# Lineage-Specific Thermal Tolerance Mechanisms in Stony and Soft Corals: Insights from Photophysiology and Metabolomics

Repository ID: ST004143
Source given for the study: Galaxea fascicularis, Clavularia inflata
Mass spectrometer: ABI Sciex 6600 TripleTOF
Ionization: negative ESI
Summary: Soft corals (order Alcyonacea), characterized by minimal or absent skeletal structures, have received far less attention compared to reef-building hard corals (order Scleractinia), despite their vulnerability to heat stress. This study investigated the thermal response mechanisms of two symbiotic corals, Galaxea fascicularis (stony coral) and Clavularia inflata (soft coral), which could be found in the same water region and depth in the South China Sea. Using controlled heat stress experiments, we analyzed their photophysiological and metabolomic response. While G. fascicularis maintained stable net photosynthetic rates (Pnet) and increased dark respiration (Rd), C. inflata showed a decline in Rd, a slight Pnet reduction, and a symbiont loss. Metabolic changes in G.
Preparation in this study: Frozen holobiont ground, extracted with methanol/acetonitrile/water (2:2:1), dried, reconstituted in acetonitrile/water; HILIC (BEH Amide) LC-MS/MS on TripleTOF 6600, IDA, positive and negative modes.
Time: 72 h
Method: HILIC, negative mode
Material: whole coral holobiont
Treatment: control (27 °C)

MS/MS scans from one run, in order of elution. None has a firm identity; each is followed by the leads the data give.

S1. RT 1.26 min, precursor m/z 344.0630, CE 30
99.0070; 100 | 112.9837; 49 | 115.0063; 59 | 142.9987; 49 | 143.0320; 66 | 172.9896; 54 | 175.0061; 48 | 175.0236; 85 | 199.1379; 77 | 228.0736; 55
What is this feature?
Low-mass fragments fit 142.9987 C5H3O5-.

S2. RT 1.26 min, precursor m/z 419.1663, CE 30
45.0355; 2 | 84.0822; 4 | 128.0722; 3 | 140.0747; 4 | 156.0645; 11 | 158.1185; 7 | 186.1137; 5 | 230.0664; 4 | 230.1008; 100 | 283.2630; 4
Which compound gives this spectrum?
Tentative composition C20H28NaO8-. This ion alone may not settle the call. Much of the strong signal is not assigned to this ion.

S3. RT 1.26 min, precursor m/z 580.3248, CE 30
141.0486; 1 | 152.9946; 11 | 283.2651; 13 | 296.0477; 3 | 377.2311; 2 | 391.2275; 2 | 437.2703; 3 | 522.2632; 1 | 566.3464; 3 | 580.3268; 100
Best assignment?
Tentative composition C27H51NO10P-. Confidence 0.54.
Possible structures for C27H52NO10P [M-H]- (probability): CCCCCCCCCCCCCCCCCC(=O)OCC(O)COP(=O)(O)OCC(NC(=O)CC)C(=O)O (0.07) | CCCCCCCCCCCCCCCCCC(=O)OCC(O)COP(=O)(O)OCCNC(=O)CCC(=O)O (in silico) (0.03) | not listed (0.90)
Fragment ions: 580.3268 C27H51NO10P- precursor | 391.2275 C19H36O6P- | 283.2651 C18H35O2- | 152.9946 C3H6O5P-

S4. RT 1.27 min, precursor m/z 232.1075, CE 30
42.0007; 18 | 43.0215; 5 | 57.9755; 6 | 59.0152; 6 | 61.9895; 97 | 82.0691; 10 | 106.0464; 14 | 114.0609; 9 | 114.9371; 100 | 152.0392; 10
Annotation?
Tentative composition C10H16NO5-. What was isolated is the M+2 isotope of that ion. The spectrum may be mixed.

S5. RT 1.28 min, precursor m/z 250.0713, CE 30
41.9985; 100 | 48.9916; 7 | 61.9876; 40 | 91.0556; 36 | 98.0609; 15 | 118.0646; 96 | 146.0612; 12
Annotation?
Tentative composition C12H12NO5-. Confidence 0.52. The spectrum may be mixed.
Fragment ions: 146.0612 C9H8NO- | 118.0646 C8H8N- | 98.0609 C5H8NO- | 91.0556 C7H7- | 48.9916 HO3- | 41.9985 CNO-

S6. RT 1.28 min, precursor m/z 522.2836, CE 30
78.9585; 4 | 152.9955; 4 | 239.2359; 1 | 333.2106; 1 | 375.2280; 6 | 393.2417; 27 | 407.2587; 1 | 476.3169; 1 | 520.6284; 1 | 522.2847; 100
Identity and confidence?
Losses from the precursor: C5H7NO3 to 393.2417. Tentative formulas, best first: C24H45NO9P- 0.76. If right, neutral C24H46NO9P, [M-H]-. If C24H45NO9P-: assigned ions: 393.2417 C19H38O6P-, 375.2280 C19H36O5P-, 152.9955 C3H6O5P-, 78.9585 O3P-.

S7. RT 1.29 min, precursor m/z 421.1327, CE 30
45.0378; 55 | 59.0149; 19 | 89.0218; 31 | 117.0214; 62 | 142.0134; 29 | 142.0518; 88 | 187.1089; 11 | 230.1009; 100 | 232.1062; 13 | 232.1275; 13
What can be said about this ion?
Low-mass fragments fit 142.0134 C5H4NO4-, 59.0149 C2H3O2-. The spectrum may be mixed.

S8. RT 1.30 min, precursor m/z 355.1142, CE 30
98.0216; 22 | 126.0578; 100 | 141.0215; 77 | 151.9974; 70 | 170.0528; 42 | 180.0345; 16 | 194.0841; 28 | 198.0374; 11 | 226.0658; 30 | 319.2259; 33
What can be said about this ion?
Low-mass fragments fit 126.0578 C6H8NO2-. Tentative formulas, best first: C15H19N2O8- 0.63. If right, neutral C15H20N2O8, [M-H]-.

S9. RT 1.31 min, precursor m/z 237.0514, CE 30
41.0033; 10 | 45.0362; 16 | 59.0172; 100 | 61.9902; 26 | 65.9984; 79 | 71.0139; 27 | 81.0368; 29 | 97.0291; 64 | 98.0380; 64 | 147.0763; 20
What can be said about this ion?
Low-mass fragments fit 71.0139 C3H3O2-, 45.0362 C2H5O-, 41.0033 C2HO-. The spectrum may be mixed.

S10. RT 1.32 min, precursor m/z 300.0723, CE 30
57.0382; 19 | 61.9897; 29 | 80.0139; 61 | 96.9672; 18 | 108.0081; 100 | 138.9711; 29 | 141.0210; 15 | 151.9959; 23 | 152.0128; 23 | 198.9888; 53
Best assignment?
Tentative composition C12H14NO8-. This ion alone may not settle the call. Confidence 0.75.
Fragment ions: 141.0210 C6H5O4- | 80.0139 C4H2NO-

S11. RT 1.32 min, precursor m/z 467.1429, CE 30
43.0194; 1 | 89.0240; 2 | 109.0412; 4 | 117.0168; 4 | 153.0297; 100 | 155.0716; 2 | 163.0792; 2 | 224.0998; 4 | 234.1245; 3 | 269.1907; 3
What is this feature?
Tentative formulas, best first: C20H27N4O5S2- 0.11.

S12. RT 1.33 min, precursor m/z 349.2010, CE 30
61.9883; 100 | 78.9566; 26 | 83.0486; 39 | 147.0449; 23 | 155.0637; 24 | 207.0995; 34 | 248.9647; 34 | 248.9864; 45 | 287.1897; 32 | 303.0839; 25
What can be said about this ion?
Tentative composition C20H29O5-. This scan alone may not settle the call. Much of the strong signal is not assigned to this ion.

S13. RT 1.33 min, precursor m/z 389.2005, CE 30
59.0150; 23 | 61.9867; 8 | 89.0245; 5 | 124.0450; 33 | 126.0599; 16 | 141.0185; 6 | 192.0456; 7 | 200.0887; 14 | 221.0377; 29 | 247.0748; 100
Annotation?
Tentative composition C22H29O6-. This scan alone may not settle the call. Much of the strong signal is not assigned to this ion.

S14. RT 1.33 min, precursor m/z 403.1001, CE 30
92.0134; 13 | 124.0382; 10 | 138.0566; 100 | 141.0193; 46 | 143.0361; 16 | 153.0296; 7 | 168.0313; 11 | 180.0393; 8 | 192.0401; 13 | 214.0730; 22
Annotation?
Tentative formulas, best first: C15H19N2O11- 0.16. The spectrum may be mixed.

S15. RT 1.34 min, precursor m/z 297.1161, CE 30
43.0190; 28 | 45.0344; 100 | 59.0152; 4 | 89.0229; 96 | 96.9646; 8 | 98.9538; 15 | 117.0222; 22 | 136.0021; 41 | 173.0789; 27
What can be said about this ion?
Low-mass fragments fit 89.0229 C3H5O3-, 45.0344 C2H5O-, 43.0190 C2H3O-. Possible markers: 89.0229 (lactate). The spectrum may be mixed.
